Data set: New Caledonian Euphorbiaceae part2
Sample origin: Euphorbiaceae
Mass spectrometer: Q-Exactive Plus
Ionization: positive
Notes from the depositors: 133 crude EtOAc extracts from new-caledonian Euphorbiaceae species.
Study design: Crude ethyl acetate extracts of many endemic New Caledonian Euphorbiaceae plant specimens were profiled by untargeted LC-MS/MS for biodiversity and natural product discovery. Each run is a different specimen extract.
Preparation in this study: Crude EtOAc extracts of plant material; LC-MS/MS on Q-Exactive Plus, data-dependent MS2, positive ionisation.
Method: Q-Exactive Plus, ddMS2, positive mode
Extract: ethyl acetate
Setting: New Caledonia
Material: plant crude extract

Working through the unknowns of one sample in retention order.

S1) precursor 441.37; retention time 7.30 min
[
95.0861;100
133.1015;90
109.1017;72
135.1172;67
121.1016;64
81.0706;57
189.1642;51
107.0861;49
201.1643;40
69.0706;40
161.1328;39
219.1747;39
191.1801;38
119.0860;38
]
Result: Fragments with one fitting formula: 161.1328 C12H17+, 119.0860 C9H11+, 109.1017 C8H13+, 107.0861 C8H11+, 95.0861 C7H11+, 81.0706 C6H9+, 69.0706 C5H9+.

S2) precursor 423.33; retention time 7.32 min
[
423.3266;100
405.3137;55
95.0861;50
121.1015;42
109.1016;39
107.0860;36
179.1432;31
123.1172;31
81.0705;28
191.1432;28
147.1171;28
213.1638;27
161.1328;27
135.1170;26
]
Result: Fragments with one fitting formula: 161.1328 C12H17+, 147.1171 C11H15+, 123.1172 C9H15+, 109.1016 C8H13+, 107.0860 C8H11+, 95.0861 C7H11+, 81.0705 C6H9+.

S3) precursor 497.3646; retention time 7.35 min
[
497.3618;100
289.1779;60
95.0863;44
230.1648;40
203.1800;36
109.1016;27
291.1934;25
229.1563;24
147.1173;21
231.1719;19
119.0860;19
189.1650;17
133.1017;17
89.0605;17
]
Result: Fragments with one fitting formula: 147.1173 C11H15+, 119.0860 C9H11+, 109.1016 C8H13+, 95.0863 C7H11+, 89.0605 C4H9O2+.

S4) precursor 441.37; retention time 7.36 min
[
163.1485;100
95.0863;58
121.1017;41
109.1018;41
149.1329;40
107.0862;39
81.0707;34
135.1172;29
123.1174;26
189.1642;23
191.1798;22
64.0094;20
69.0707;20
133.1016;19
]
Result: Fragments with one fitting formula: 163.1485 C12H19+, 149.1329 C11H17+, 123.1174 C9H15+, 109.1018 C8H13+, 107.0862 C8H11+, 95.0863 C7H11+, 81.0707 C6H9+, 69.0707 C5H9+.

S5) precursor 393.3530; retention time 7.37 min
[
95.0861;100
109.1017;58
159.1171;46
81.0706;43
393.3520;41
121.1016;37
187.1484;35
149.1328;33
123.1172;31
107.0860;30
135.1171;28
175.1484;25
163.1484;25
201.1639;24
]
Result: Fragments with one fitting formula: 163.1484 C12H19+, 159.1171 C12H15+, 149.1328 C11H17+, 123.1172 C9H15+, 109.1017 C8H13+, 107.0860 C8H11+, 95.0861 C7H11+, 81.0706 C6H9+.

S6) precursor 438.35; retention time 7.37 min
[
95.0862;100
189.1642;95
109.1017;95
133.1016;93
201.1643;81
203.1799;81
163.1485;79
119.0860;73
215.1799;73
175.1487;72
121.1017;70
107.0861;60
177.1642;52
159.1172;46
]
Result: Fragments with one fitting formula: 163.1485 C12H19+, 159.1172 C12H15+, 119.0860 C9H11+, 109.1017 C8H13+, 107.0861 C8H11+, 95.0862 C7H11+.

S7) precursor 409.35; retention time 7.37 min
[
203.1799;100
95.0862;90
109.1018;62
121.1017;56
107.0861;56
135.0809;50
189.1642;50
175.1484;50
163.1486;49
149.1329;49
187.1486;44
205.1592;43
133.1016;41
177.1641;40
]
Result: Fragments with one fitting formula: 163.1486 C12H19+, 149.1329 C11H17+, 135.0809 C9H11O+, 109.1018 C8H13+, 107.0861 C8H11+, 95.0862 C7H11+.

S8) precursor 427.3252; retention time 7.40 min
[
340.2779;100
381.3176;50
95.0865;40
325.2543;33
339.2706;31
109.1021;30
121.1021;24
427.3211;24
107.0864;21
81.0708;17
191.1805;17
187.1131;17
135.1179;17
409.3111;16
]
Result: Fragments with one fitting formula: 107.0864 C8H11+.

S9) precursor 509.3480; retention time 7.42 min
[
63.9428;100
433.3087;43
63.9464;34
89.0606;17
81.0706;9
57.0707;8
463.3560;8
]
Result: Fragments with one fitting formula: 81.0706 C6H9+, 57.0707 C4H9+.

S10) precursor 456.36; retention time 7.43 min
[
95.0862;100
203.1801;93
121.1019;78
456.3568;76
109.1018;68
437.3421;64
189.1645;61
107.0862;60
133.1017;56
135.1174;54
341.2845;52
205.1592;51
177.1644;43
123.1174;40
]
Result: Fragments with one fitting formula: 123.1174 C9H15+, 109.1018 C8H13+, 107.0862 C8H11+, 95.0862 C7H11+.

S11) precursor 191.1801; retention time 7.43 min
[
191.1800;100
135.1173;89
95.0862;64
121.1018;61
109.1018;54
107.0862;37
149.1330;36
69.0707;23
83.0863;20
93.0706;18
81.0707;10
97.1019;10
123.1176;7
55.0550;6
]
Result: Fragments with one fitting formula: 149.1330 C11H17+, 123.1176 C9H15+, 109.1018 C8H13+, 107.0862 C8H11+, 97.1019 C7H13+, 95.0862 C7H11+, 93.0706 C7H9+, 83.0863 C6H11+, 81.0707 C6H9+.

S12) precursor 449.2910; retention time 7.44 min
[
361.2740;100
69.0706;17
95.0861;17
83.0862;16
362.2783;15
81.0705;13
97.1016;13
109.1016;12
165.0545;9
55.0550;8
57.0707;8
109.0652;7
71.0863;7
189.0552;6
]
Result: Fragments with one fitting formula: 109.1016 C8H13+, 109.0652 C7H9O+, 97.1016 C7H13+, 95.0861 C7H11+, 83.0862 C6H11+, 81.0705 C6H9+, 71.0863 C5H11+, 69.0706 C5H9+, 57.0707 C4H9+, 55.0550 C4H7+.

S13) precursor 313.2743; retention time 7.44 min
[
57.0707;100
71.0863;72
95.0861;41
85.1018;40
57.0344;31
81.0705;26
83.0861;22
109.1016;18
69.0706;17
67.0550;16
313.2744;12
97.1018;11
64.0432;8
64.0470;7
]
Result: Fragments with one fitting formula: 109.1016 C8H13+, 97.1018 C7H13+, 95.0861 C7H11+, 85.1018 C6H13+, 83.0861 C6H11+, 81.0705 C6H9+, 71.0863 C5H11+, 69.0706 C5H9+, 67.0550 C5H7+.

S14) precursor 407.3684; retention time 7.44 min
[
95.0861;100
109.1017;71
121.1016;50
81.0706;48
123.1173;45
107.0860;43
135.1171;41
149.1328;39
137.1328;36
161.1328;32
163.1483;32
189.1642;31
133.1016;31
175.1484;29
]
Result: Fragments with one fitting formula: 163.1483 C12H19+, 161.1328 C12H17+, 149.1328 C11H17+, 137.1328 C10H17+, 123.1173 C9H15+, 109.1017 C8H13+, 107.0860 C8H11+, 95.0861 C7H11+, 81.0706 C6H9+.

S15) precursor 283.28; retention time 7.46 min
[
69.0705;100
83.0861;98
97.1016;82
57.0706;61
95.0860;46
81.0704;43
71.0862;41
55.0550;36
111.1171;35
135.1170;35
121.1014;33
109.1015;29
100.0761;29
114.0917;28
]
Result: Fragments with one fitting formula: 83.0861 C6H11+, 81.0704 C6H9+, 71.0862 C5H11+, 69.0705 C5H9+, 57.0706 C4H9+, 55.0550 C4H7+.

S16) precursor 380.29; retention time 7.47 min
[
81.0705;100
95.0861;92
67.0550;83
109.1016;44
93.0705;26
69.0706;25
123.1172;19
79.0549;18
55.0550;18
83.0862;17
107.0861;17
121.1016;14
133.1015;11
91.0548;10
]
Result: Fragments with one fitting formula: 123.1172 C9H15+, 109.1016 C8H13+, 107.0861 C8H11+, 95.0861 C7H11+, 93.0705 C7H9+, 91.0548 C7H7+, 83.0862 C6H11+, 81.0705 C6H9+, 79.0549 C6H7+, 69.0706 C5H9+, 67.0550 C5H7+.

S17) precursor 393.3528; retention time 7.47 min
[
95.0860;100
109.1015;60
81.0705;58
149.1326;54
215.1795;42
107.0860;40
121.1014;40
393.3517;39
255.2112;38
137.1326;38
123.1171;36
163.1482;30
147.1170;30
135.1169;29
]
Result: Fragments with one fitting formula: 163.1482 C12H19+, 149.1326 C11H17+, 147.1170 C11H15+, 137.1326 C10H17+, 123.1171 C9H15+, 109.1015 C8H13+, 107.0860 C8H11+, 95.0860 C7H11+, 81.0705 C6H9+.

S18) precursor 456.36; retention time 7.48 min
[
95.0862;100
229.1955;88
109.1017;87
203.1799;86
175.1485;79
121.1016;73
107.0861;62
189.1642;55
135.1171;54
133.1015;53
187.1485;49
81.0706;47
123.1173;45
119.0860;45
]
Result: Fragments with one fitting formula: 123.1173 C9H15+, 119.0860 C9H11+, 109.1017 C8H13+, 107.0861 C8H11+, 95.0862 C7H11+, 81.0706 C6H9+.

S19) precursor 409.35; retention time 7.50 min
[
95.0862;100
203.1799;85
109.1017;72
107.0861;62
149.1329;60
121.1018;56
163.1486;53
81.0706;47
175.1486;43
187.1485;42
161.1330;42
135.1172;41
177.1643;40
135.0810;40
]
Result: Fragments with one fitting formula: 163.1486 C12H19+, 161.1330 C12H17+, 149.1329 C11H17+, 135.0810 C9H11O+, 109.1017 C8H13+, 107.0861 C8H11+, 95.0862 C7H11+, 81.0706 C6H9+.

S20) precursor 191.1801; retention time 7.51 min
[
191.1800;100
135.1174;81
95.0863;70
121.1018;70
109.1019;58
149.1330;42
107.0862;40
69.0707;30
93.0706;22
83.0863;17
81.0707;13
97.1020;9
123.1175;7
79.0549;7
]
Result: Fragments with one fitting formula: 149.1330 C11H17+, 123.1175 C9H15+, 109.1019 C8H13+, 107.0862 C8H11+, 97.1020 C7H13+, 95.0863 C7H11+, 93.0706 C7H9+, 83.0863 C6H11+, 81.0707 C6H9+, 79.0549 C6H7+.

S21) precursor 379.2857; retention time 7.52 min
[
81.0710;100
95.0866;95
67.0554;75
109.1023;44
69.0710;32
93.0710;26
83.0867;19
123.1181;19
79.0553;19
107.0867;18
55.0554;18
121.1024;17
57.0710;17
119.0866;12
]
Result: Unknown.

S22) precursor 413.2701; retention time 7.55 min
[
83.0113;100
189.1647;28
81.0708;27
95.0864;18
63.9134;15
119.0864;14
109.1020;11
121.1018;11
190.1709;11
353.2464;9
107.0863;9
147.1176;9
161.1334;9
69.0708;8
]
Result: Fragments with one fitting formula: 161.1334 C12H17+, 147.1176 C11H15+, 119.0864 C9H11+, 109.1020 C8H13+, 107.0863 C8H11+.

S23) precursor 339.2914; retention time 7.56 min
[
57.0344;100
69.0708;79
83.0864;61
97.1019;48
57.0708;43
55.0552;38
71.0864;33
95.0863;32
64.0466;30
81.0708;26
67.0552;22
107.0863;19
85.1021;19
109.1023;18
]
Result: Fragments with one fitting formula: 107.0863 C8H11+, 97.1019 C7H13+, 95.0863 C7H11+, 83.0864 C6H11+.

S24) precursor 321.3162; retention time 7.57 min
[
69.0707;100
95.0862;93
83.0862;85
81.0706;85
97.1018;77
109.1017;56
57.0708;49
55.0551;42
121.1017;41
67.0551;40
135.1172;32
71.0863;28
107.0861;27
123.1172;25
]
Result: Fragments with one fitting formula: 123.1172 C9H15+, 109.1017 C8H13+, 107.0861 C8H11+, 97.1018 C7H13+, 95.0862 C7H11+, 83.0862 C6H11+, 81.0706 C6H9+, 71.0863 C5H11+, 69.0707 C5H9+, 67.0551 C5H7+.

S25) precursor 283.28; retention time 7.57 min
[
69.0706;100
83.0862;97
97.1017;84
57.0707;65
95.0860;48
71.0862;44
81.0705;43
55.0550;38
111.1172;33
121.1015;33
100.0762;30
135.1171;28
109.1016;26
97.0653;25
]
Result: Fragments with one fitting formula: 83.0862 C6H11+, 81.0705 C6H9+, 71.0862 C5H11+, 69.0706 C5H9+, 57.0707 C4H9+.

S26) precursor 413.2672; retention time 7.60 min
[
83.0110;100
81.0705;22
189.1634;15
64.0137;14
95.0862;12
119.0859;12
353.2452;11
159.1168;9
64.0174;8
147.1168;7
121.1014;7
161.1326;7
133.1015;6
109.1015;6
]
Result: Fragments with one fitting formula: 161.1326 C12H17+, 159.1168 C12H15+, 147.1168 C11H15+, 119.0859 C9H11+, 109.1015 C8H13+, 95.0862 C7H11+, 81.0705 C6H9+.

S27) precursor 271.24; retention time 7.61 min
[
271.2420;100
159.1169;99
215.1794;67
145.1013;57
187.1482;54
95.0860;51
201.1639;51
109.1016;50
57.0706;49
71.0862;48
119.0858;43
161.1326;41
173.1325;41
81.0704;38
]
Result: Fragments with one fitting formula: 109.1016 C8H13+, 95.0860 C7H11+, 81.0704 C6H9+, 71.0862 C5H11+, 57.0706 C4H9+.

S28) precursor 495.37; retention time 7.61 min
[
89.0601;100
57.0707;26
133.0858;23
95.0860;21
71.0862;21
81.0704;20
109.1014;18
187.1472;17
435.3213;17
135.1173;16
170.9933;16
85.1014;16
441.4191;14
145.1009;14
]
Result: Fragments with one fitting formula: 145.1009 C11H13+, 109.1014 C8H13+, 95.0860 C7H11+, 89.0601 C4H9O2+, 85.1014 C6H13+, 81.0704 C6H9+, 71.0862 C5H11+, 57.0707 C4H9+.

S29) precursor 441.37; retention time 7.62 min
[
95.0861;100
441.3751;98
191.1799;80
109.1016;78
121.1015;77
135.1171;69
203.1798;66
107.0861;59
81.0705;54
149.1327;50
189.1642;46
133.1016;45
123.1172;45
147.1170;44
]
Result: Fragments with one fitting formula: 149.1327 C11H17+, 147.1170 C11H15+, 123.1172 C9H15+, 109.1016 C8H13+, 107.0861 C8H11+, 95.0861 C7H11+, 81.0705 C6H9+.
